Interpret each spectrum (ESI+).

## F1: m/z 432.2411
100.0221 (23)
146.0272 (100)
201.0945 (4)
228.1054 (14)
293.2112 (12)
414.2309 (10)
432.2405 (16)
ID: C21H38NO6S+; most likely C21H37NO6S as [M+H]+. No structure assigned. A better scan would help confirm this. Estimated probability 0.85. tR 386 s.
Structure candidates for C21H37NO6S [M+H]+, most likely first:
- CCCCCC(O)C(C=CC(=O)CCCCCCCC(=O)O)SCC(N)C(=O)O (in silico) (10%)
- CCCCCC1OC1C(CC(=O)CCCCCCCC(=O)O)SCC(N)C(=O)O (in silico) (6%)
- something else (84%)
Peak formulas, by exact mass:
- 100.0221 C4H6NS+
- 146.0272 C5H8NO2S+
- 201.0945 C10H17O2S+
- 228.1054 C11H18NO2S+
- 293.2112 C18H29O3+
- 414.2309 C21H36NO5S+ loss of H2O
- 432.2405 C21H38NO6S+ precursor

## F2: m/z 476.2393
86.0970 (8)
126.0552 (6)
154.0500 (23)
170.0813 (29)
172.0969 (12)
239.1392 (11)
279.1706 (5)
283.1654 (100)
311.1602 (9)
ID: By mass alone: 126.0552 C6H8NO2+, 86.0970 C5H12N+. Candidate ion formulas, none certain: C24H34N3O7+ (98% of fragment height). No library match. tR 393 s.

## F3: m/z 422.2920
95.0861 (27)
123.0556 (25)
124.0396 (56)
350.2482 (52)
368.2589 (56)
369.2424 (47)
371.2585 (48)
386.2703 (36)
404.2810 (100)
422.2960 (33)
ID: Precursor loses H2O to 404.2810, 2 H2O to 386.2703. Candidate ion formulas, none certain: C24H40NO5+ (91% of fragment height). If C24H40NO5+: assigned ions: 404.2810 C24H38NO4+, 386.2703 C24H36NO3+, 369.2424 C24H33O3+, 368.2589 C24H34NO2+, 350.2482 C24H32NO+, 124.0396 C6H6NO2+, 95.0861 C7H11+. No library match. tR 423 s.

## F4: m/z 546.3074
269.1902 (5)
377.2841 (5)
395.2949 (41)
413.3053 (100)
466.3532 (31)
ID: Ion formula C27H48NO8S+; adduct and structure open. tR 441 s.

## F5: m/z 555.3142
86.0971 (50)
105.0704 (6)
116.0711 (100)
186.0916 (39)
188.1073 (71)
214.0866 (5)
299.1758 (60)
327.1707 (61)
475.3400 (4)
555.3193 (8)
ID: By mass alone: 116.0711 C5H10NO2+, 105.0704 C8H9+, 86.0971 C5H12N+. Commonly read as 86.0971 (leucine or isoleucine immonium), though other structures fit. Formula: undetermined. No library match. tR 418 s.

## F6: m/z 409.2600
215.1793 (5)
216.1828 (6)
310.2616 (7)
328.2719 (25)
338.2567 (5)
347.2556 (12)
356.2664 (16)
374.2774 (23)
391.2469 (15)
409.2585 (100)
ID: Best ion formula, uncertain: C23H37O6+. This spectrum alone may not be enough to confirm it. tR 453 s.

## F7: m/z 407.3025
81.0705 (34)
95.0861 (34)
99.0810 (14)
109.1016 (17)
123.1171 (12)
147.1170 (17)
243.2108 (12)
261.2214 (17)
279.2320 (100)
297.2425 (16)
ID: C21H43O7+; most likely C21H42O7 as [M+H]+. No structure assigned. Estimated probability 0.75. tR 390 s.
Peak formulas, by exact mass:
- 81.0705 C6H9+
- 95.0861 C7H11+
- 99.0810 C6H11O+
- 109.1016 C8H13+
- 123.1171 C9H15+
- 147.1170 C11H15+
- 243.2108 C18H27+
- 261.2214 C18H29O+
- 279.2320 C18H31O2+
- 297.2425 C18H33O3+

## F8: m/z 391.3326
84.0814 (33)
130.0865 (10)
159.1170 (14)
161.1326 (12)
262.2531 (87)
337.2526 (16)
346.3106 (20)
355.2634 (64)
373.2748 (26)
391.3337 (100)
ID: Precursor loses CH3NO to 346.3106. By mass alone: 161.1326 C12H17+, 159.1170 C12H15+, 130.0865 C6H12NO2+, 84.0814 C5H10N+. Commonly read as 84.0814 (lysine or pipecolate immonium), though other structures fit. Formula: undetermined. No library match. tR 385 s.

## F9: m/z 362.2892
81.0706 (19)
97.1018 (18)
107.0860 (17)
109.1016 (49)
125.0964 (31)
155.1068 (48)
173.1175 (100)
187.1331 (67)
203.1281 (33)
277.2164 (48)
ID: C19H40NO5+; most likely C19H36O5 as [M+NH4]+. No structure assigned. Likely class: Fatty Acyls. Estimated probability 0.95. tR 458 s.
Peak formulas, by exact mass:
- 81.0706 C6H9+
- 97.1018 C7H13+
- 107.0860 C8H11+
- 109.1016 C8H13+
- 125.0964 C8H13O+
- 155.1068 C9H15O2+
- 173.1175 C9H17O3+
- 187.1331 C10H19O3+
- 203.1281 C10H19O4+
- 277.2164 C18H29O2+ loss of CH11NO3

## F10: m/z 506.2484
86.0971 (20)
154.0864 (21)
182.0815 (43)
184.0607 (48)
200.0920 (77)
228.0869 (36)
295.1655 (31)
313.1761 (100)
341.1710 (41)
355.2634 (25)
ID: By mass alone: 86.0971 C5H12N+. Commonly read as 86.0971 (leucine or isoleucine immonium), though other structures fit. Candidate ion formulas, none certain: C25H36N3O8+ (100% of fragment height). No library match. tR 394 s.

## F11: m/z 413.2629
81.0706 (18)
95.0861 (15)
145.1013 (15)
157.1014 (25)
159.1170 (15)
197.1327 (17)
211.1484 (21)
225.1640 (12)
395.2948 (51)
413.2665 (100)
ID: By mass alone: 159.1170 C12H15+, 157.1014 C12H13+, 145.1013 C11H13+, 95.0861 C7H11+, 81.0706 C6H9+. Formula: undetermined. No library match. tR 465 s.

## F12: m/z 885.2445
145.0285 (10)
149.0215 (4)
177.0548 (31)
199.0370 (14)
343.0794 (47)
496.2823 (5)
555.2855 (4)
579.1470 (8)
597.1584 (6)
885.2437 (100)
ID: Tentatively COc1cc(C=CC(=O)OCC2OC(COC(C)=O)(OC3OC(COC(C)=O)C(O)C(OC(C)=O)C3OC(C)=O)C(OC(=O)C=Cc3ccc(O)c(OC)c3)C2O)ccc1O or a related isomer (C40H46O21, [M+Na]+). Estimated probability 0.53. tR 429 s.
Structure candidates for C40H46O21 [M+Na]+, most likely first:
- COc1cc(C=CC(=O)OCC2OC(COC(C)=O)(OC3OC(COC(C)=O)C(OC(C)=O)C(O)C3OC(C)=O)C(OC(=O)C=Cc3ccc(O)c(OC)c3)C2O)ccc1O (30%)
- COc1cc(C=CC(=O)OCC2OC(COC(C)=O)(OC3OC(COC(C)=O)C(O)C(OC(C)=O)C3OC(C)=O)C(OC(=O)C=Cc3ccc(O)c(OC)c3)C2O)ccc1O (19%)
- COc1cc(C=CC(=O)OCC2OC(COC(C)=O)(OC3OC(COC(C)=O)C(OC(C)=O)C(OC(C)=O)C3O)C(OC(=O)C=Cc3ccc(O)c(OC)c3)C2O)ccc1O (12%)
- COc1cc(C=CC(=O)OCC2OC(CO)(OC3OC(COC(C)=O)C(OC(C)=O)C(OC(C)=O)C3OC(C)=O)C(OC(=O)C=Cc3ccc(O)c(OC)c3)C2O)ccc1O (6%)
- something else (33%)
Peak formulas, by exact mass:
- 145.0285 C9H5O2+
- 149.0215 C6H6NaO3+
- 177.0548 C10H9O3+
- 199.0370 C10H8NaO3+
- 343.0794 C16H16NaO7+
- 579.1470 C28H28NaO12+
- 597.1584 C28H30NaO13+
- 885.2437 C40H46NaO21+ precursor

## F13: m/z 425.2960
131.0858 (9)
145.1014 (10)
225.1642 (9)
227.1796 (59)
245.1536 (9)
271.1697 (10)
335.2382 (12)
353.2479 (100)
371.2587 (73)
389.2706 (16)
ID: By mass alone: 145.1014 C11H13+, 131.0858 C10H11+. Formula: undetermined. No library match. tR 386 s.

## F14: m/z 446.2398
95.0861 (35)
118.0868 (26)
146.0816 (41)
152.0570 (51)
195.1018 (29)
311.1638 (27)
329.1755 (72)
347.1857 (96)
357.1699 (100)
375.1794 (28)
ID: Candidate ion formulas, none certain: C21H36NO9+ (90% of fragment height). If C21H36NO9+: main product ions: 375.1794 C21H27O6+, 357.1699 C21H25O5+, 347.1857 C20H27O5+, 329.1755 C20H25O4+, 311.1638 C20H23O3+, 195.1018 C11H15O3+, 95.0861 C7H11+. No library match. tR 394 s.

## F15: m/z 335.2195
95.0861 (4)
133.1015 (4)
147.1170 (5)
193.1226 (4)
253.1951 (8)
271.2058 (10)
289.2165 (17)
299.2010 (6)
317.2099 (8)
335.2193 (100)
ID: Precursor loses H2O to 317.2099. By mass alone: 133.1015 C10H13+, 95.0861 C7H11+. Formula: undetermined. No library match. tR 460 s.

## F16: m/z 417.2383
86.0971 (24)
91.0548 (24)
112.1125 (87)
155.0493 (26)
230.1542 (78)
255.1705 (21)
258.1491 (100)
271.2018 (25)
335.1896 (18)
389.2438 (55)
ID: Precursor loses CO to 389.2438. Candidate ion formulas, none certain: C23H33N2O5+ (93% of fragment height). The first would be C23H32N2O5 as [M+H]+. If C23H33N2O5+: fragments: 389.2438 C22H33N2O4+, 271.2018 C14H27N2O3+, 258.1491 C16H20NO2+, 255.1705 C13H23N2O3+, 230.1542 C15H20NO+, 155.0493 C11H7O+, 112.1125 C7H14N+, 91.0548 C7H7+, 86.0971 C5H12N+. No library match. tR 424 s.

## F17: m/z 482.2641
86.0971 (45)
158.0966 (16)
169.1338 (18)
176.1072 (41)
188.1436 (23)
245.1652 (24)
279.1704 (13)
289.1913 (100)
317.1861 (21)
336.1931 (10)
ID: By mass alone: 158.0966 C11H12N+, 86.0971 C5H12N+. Commonly read as 86.0971 (leucine or isoleucine immonium), though other structures fit. Formula: undetermined. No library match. tR 422 s.

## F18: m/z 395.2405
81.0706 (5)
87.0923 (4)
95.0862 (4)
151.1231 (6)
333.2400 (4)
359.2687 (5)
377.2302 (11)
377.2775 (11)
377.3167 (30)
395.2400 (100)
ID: Best ion formula, uncertain: C20H36NaO6+. tR 405 s.

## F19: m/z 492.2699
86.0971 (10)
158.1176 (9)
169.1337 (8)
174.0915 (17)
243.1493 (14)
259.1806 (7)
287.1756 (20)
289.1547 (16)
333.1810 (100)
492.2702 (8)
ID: Best ion formula, uncertain: C25H38N3O7+. Estimated probability 0.52. tR 411 s.
Peak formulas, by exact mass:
- 86.0971 C5H12N+
- 158.1176 C8H16NO2+
- 169.1337 C9H17N2O+
- 174.0915 C11H12NO+
- 243.1493 C15H19N2O+
- 259.1806 C16H23N2O+
- 287.1756 C17H23N2O2+
- 289.1547 C16H21N2O3+
- 333.1810 C18H25N2O4+
- 492.2702 C25H38N3O7+ precursor

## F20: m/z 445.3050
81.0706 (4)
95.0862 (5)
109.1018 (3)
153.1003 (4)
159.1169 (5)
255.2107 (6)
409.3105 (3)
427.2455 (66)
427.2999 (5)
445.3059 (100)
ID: Ion formula C24H42N2NaO4+; adduct and structure open. This ion alone may not settle the call. tR 427 s.

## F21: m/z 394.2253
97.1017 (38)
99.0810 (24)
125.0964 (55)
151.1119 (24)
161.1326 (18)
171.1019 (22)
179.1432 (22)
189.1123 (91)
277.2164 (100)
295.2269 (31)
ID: By mass alone: 161.1326 C12H17+, 125.0964 C8H13O+, 99.0810 C6H11O+, 97.1017 C7H13+. Formula: undetermined. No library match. tR 385 s.

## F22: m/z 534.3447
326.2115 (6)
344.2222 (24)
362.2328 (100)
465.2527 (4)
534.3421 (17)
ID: Candidate ion formulas, none certain: C30H48NO7+ (81% of fragment height). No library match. tR 399 s.

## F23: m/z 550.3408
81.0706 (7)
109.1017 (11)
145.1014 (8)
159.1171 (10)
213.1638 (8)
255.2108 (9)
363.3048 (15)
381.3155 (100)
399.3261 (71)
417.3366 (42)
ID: C27H52NO8S+; most likely C27H48O8S as [M+NH4]+. No structure assigned. tR 393 s.

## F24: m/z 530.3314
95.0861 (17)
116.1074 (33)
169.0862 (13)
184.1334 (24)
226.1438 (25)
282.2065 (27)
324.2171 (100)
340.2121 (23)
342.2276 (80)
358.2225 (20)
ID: Best ion formula, uncertain: C27H48NO9+. Estimated probability 0.56. tR 458 s.
Peak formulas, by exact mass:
- 95.0861 C7H11+
- 116.1074 C6H14NO+
- 169.0862 C9H13O3+
- 184.1334 C10H18NO2+
- 226.1438 C12H20NO3+
- 282.2065 C16H28NO3+
- 324.2171 C18H30NO4+
- 340.2121 C18H30NO5+
- 342.2276 C18H32NO5+
- 358.2225 C18H32NO6+

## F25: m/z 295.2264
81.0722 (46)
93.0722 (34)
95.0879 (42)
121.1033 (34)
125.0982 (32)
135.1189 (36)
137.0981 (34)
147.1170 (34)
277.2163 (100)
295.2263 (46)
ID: Ion formula C18H31O3+; adduct and structure open. A better scan would help confirm this. Some main peaks are unassigned, so the spectrum may be mixed. tR 462 s.

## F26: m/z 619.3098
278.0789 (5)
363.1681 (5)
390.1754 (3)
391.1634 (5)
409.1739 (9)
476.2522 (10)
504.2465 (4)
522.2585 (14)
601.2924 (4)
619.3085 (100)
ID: Formula: undetermined. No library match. tR 445 s.

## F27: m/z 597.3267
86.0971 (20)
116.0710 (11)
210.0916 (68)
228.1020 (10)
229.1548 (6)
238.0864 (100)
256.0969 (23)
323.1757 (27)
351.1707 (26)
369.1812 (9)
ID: By mass alone: 116.0710 C5H10NO2+, 86.0971 C5H12N+. Commonly read as 86.0971 (leucine or isoleucine immonium), though other structures fit. Formula: undetermined. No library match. tR 440 s.

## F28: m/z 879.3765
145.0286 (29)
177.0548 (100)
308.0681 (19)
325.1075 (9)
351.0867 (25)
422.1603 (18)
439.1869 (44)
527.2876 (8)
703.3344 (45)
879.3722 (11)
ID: C48H55N4O12+; most likely C48H54N4O12 as [M+H]+. No structure assigned. Estimated probability 0.86. tR 396 s.
Peak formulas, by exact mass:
- 145.0286 C9H5O2+
- 177.0548 C10H9O3+
- 308.0681 C16H10N3O4+
- 422.1603 C24H24NO6+
- 439.1869 C24H27N2O6+
- 703.3344 C38H47N4O9+

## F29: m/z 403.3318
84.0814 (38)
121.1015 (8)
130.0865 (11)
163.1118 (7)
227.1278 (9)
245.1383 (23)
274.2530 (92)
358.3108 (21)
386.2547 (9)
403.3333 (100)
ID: Precursor loses CH3NO to 358.3108. By mass alone: 130.0865 C6H12NO2+, 84.0814 C5H10N+. Commonly read as 84.0814 (lysine or pipecolate immonium), though other structures fit. Candidate ion formulas, none certain: C25H43N2O2+ (77% of fragment height). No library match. tR 406 s.

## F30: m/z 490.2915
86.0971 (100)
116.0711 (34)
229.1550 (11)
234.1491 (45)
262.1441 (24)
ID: C26H40N3O6+; most likely C26H39N3O6 as [M+H]+. No structure assigned. Likely class: Carboxylic acids and derivatives. Estimated probability 0.85. tR 395 s.
Peak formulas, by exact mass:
- 86.0971 C5H12N+
- 116.0711 C5H10NO2+
- 229.1550 C11H21N2O3+
- 234.1491 C14H20NO2+
- 262.1441 C15H20NO3+

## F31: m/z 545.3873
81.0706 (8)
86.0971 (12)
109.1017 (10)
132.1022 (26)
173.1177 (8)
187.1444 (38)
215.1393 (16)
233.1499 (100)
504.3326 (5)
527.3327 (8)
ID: By mass alone: 173.1177 C9H17O3+, 132.1022 C6H14NO2+, 109.1017 C8H13+, 86.0971 C5H12N+, 81.0706 C6H9+. Formula: undetermined. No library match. tR 416 s.

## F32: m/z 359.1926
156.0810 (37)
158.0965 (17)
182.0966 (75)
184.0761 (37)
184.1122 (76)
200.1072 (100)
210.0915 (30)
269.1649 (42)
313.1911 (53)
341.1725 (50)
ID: By mass alone: 158.0965 C11H12N+, 156.0810 C11H10N+. Candidate ion formulas, none certain: C21H25F2N2O+ (76% of fragment height). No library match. tR 436 s.

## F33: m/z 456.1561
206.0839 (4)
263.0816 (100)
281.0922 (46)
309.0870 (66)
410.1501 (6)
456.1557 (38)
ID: C26H22N3O5+; most likely C26H21N3O5 as [M+H]+. No structure assigned. Estimated probability 0.90. tR 459 s.
Structure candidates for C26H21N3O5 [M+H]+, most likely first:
- O=C(NC(Cc1ccccc1)C(=O)O)c1cc2c([nH]c3ccccc32)c(-c2ccc(CO)o2)n1 (in silico) (21%)
- something else (79%)
Peak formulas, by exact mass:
- 263.0816 C16H11N2O2+
- 281.0922 C16H13N2O3+
- 309.0870 C17H13N2O4+
- 410.1501 C25H20N3O3+ loss of CH2O2
- 456.1557 C26H22N3O5+ precursor

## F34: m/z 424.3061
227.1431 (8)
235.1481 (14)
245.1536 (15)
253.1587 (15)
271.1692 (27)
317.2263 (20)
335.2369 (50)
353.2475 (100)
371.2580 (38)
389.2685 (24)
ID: Tentatively 7-Ketodeoxycholic acid, CC(CCC(=O)O)C1CCC2C3C(=O)CC4CC(O)CCC4(C)C3CC(O)C12C (C24H38O5, [M+NH4]+). Likely class: Steroids and steroid derivatives. Estimated probability 0.66. tR 407 s.
Structure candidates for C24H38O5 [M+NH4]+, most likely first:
- 7-Ketodeoxycholic acid, CC(CCC(=O)O)C1CCC2C3C(=O)CC4CC(O)CCC4(C)C3CC(O)C12C (66%)
- something else (34%)
Peak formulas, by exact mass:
- 227.1431 C16H19O+
- 335.2369 C24H31O+ loss of H11NO4
- 353.2475 C24H33O2+ loss of H9NO3
- 371.2580 C24H35O3+ loss of 2 H2O + NH3
- 389.2685 C24H37O4+ loss of H2O + NH3

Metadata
Organism: Mus musculus
Instrument: Q Exactive
Preparation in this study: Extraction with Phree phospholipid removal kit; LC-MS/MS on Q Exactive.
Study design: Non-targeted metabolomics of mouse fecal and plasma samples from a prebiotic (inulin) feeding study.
Run details: treatment: inulin prebiotic; extract: Phree phospholipid removal kit; material: feces
Dataset: Plasma and Fecal Samples
